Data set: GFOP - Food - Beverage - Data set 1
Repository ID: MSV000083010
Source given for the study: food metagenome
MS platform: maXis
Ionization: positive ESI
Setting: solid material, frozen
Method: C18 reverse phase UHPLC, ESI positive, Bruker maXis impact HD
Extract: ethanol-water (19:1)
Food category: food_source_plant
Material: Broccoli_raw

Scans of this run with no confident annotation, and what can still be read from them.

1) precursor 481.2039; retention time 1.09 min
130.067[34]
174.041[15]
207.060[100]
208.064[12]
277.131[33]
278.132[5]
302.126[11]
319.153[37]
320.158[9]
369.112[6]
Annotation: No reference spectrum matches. Formula: undetermined. Mass differences fit C6H10O5 to 319.153. Low-mass fragments fit 130.067 C9H8N+. Often a marker: 130.067 (indole methylene); isomers are possible.

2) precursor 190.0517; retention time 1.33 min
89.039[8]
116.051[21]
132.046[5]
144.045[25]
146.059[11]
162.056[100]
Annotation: [M+H]+ of C10H7NO3, probably Kynurenic acid, O=C(O)c1cc(=O)c2ccccc2[nH]1. Class: Quinolines and derivatives. Estimated probability 0.78.
Ranked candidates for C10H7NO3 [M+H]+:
  Kynurenic acid, O=C(O)c1cc(=O)c2ccccc2[nH]1 (78%)
  8-hydroxy-2-quinolinecarboxylic acid, O=C(O)c1ccc2cccc(O)c2n1 (5%)
  not listed (17%)
Peaks:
  89.039 = C7H5+
  116.051 = C8H6N+
  132.046 = C8H6NO+
  144.045 = C9H6NO+
  162.056 = C9H8NO2+

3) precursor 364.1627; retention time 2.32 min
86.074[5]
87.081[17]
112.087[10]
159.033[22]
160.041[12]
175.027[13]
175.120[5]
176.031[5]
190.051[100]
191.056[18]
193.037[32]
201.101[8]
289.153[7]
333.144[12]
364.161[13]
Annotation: Best ion formula, uncertain: C16H22N5O5+. Estimated probability 0.54.
Peaks:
  87.081 = C5H11O+
  112.087 = C5H10N3+
  160.041 = C9H6NO2+
  175.120 = C6H15N4O2+
  190.051 = C10H8NO3+
  193.037 = C7H5N4O3+
  364.161 = C16H22N5O5+ (precursor)

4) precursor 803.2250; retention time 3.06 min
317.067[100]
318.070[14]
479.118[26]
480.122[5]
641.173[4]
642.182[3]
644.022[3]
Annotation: [M+H]+ of C34H42O22; a weak lead is Isorhamnetin 3-gentiobioside-7-glucoside, COc1cc(-c2oc3cc(OC4OC(CO)C(O)C(O)C4O)cc(O)c3c(=O)c2OC2OC(COC3OC(CO)C(O)C(O)C3O)C(O)C(O)C2O)ccc1O or something close to it. Class: Flavonoids. Estimated probability 0.53.
Ranked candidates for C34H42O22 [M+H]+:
  COc1cc(-c2oc3cc(OC4OC(COC5OC(CO)C(O)C(O)C5O)C(O)C(O)C4O)cc(O)c3c(=O)c2OC2OC(CO)C(O)C(O)C2O)ccc1O (21%)
  Brassicoside, COc1cc(-c2oc3cc(OC4OC(CO)C(O)C(O)C4O)cc(O)c3c(=O)c2OC2OC(CO)C(O)C(O)C2OC2OC(CO)C(O)C(O)C2O)ccc1O (5%)
  COc1cc(-c2oc3cc(OC4OC(CO)C(O)C(O)C4OC4OC(CO)C(O)C(O)C4O)cc(O)c3c(=O)c2OC2OC(CO)C(O)C(O)C2O)ccc1O (in silico) (5%)
  Isorhamnetin 3-gentiobioside-7-glucoside, COc1cc(-c2oc3cc(OC4OC(CO)C(O)C(O)C4O)cc(O)c3c(=O)c2OC2OC(COC3OC(CO)C(O)C(O)C3O)C(O)C(O)C2O)ccc1O (4%)
  not listed (65%)
Peaks:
  317.067 = C16H13O7+
  479.118 = C22H23O12+

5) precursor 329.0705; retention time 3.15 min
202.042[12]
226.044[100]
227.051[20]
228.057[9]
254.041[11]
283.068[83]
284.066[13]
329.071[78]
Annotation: Tentatively Cabbage identification factor 2, O=C(O)CNC(=O)C1CSc2ncc3c4ccccc4nc-3n21 (C15H12N4O3S, [M+H]+). Class: Carboxylic acids and derivatives. Estimated probability 0.65.
Ranked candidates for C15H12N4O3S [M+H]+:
  Cabbage identification factor 2, O=C(O)CNC(=O)C1CSc2ncc3c4ccccc4nc-3n21 (65%)
  not listed (35%)
Peaks:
  226.044 = C12H8N3S+
  254.041 = C13H8N3OS+
  283.068 = C14H11N4OS+
  329.071 = C15H13N4O3S+ (precursor)

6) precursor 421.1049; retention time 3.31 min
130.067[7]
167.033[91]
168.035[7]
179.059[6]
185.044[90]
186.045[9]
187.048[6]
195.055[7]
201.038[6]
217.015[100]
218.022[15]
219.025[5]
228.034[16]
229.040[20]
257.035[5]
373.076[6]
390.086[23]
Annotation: Likely formula C17H22N2O7S ([M+Na]+, ion C17H22N2NaO7S+). Estimated probability 0.82.
Ranked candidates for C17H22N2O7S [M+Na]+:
  COn1cc(CC(=NO)SC2OC(CO)C(O)C(O)C2O)c2ccccc21 (in silico) (20%)
  not listed (80%)
Peaks:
  130.067 = C9H8N+
  167.033 = C6H8NaO4+
  179.059 = C10H8N2Na+
  228.034 = C9H10NO4S+

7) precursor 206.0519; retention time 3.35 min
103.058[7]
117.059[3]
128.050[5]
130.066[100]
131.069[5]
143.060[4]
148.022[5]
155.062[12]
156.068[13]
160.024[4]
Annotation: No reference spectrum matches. Formula: undetermined. Low-mass fragments fit 130.066 C9H8N+, 128.050 C9H6N+. Often a marker: 130.066 (indole methylene); isomers are possible.

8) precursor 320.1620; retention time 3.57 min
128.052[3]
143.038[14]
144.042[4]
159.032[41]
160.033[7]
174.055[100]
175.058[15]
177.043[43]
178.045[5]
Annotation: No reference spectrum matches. Tentative formulas, best first: C16H22N3O4+ (score 0.44, explains 83%).

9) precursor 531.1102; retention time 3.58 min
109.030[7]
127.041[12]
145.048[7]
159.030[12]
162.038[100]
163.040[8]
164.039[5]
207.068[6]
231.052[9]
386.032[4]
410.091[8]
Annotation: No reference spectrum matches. Tentative formulas, best first: C18H24N2NaO15+ (score 0.14, explains 100%).

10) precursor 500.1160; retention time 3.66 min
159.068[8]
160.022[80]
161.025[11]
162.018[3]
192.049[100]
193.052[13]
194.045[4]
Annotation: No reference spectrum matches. Tentative formulas, best first: C22H23NNaO11+ (score 0.10, explains 100%).

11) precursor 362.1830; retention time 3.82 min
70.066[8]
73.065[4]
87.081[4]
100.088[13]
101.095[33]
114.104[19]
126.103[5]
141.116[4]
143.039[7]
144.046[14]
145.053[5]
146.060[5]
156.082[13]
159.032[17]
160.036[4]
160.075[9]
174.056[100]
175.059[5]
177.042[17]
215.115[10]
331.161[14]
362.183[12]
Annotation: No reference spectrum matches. Formula: undetermined. Low-mass fragments fit 156.082 C11H10N+, 70.066 C4H8N+.

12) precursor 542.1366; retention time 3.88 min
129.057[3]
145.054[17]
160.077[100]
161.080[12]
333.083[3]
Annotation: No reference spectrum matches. Tentative formulas, best first: C19H28NO17+ (score 0.14, explains 100%).

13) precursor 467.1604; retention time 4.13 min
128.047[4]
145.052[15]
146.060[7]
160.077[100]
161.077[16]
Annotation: Likely gammaGluCys(4MeOI3M)Gly, COc1cccc2[nH]cc(CSCC(NC(=O)CCC(N)C(=O)O)C(=O)NCC(=O)O)c12 or a close isomer (C20H26N4O7S, [M+H]+). Class: Carboxylic acids and derivatives. Estimated probability 0.73.
Ranked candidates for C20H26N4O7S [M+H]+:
  gammaGluCys(4MeOI3M)Gly, COc1cccc2[nH]cc(CSCC(NC(=O)CCC(N)C(=O)O)C(=O)NCC(=O)O)c12 (73%)
  not listed (27%)
Peaks:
  160.077 = C10H10NO+

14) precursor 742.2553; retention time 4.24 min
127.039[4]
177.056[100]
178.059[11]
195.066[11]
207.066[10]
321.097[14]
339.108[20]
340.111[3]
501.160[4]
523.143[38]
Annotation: [M+NH4]+ of C33H40O18; a weak lead is COc1cc(C=CC(=O)OC2OC(COC3OC(COC(=O)C=Cc4cc(OC)c(O)c(OC)c4)C(O)C(O)C3O)C(O)C(O)C2O)ccc1O or something close to it. Estimated probability 0.52.
Peaks:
  177.056 = C10H9O3+
  195.066 = C10H11O4+
  207.066 = C11H11O4+
  321.097 = C16H17O7+
  339.108 = C16H19O8+
  501.160 = C22H29O13+
  523.143 = C24H27O13+

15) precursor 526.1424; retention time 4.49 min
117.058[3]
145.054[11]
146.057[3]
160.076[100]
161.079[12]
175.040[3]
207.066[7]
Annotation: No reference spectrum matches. Formula: undetermined.

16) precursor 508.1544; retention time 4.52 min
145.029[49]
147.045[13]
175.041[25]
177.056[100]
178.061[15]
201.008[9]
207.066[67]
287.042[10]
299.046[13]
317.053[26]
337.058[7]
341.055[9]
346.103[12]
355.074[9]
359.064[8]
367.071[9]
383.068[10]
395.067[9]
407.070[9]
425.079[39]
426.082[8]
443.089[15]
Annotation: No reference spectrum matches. Formula: undetermined. Mass differences fit C6H10O5 to 346.103.

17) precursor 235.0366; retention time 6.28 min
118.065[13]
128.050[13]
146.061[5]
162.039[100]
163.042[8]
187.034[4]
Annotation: Likely formula C11H10N2S2 ([M+H]+, ion C11H11N2S2+). Estimated probability 0.83.
Ranked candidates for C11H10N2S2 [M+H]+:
  Cyclobrassinin, CSC1=NCc2c([nH]c3ccccc23)S1 (45%)
  2-methylsulfanyl-4,5-dihydro-[1,3]thiazino[5,6-b]indole, CSC1=NCc2[nH]c3ccccc3c2S1 (12%)
  CSC1=NCc2c[nH]c3cccc(c23)S1 (4%)
  not listed (39%)
Peaks:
  118.065 = C8H8N+
  128.050 = C9H6N+
  162.039 = C9H8NS+

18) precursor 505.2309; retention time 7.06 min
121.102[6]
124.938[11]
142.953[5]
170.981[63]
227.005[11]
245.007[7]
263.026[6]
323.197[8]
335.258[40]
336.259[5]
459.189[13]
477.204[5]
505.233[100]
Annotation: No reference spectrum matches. Formula: undetermined. Mass differences fit C2H6O to 459.189. Low-mass fragments fit 121.102 C9H13+.

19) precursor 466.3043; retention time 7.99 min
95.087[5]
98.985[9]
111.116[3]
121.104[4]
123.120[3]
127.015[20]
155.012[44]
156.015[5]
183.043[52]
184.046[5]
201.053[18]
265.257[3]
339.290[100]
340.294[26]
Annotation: Likely formula C23H45O7P ([M+H]+, ion C23H46O7P+). Class: Glycerophospholipids. What was isolated is the M+1 isotope of that ion. Estimated probability 0.85.

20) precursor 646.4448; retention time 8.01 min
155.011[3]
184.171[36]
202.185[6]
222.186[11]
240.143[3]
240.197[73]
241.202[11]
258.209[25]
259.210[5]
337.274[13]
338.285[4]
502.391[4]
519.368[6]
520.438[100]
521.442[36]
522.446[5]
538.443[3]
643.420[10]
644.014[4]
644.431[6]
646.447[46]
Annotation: A weak lead: PC 26:2, C34H64NO8P, [M+H]+. Estimated probability 0.62.
Peaks:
  184.171 = C11H22NO+
  222.186 = C14H24NO+
  240.197 = C14H26NO2+
  258.209 = C14H28NO3+
  337.274 = C21H37O3+
  520.438 = C32H58NO4+
  646.447 = C34H65NO8P+ (precursor)

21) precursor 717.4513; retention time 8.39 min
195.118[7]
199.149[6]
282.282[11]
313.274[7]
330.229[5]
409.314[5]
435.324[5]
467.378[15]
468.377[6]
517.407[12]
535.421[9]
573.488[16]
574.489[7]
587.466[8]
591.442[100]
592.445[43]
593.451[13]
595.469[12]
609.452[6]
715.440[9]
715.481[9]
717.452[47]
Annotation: Likely formula C41H65O8P ([M+H]+, ion C41H66O8P+).

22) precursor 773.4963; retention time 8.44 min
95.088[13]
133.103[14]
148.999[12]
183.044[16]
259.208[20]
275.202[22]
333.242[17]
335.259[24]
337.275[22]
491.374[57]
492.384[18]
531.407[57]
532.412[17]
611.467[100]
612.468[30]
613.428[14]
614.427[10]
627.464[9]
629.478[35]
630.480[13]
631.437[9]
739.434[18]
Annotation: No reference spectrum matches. Formula: undetermined. Low-mass fragments fit 95.088 C7H11+.
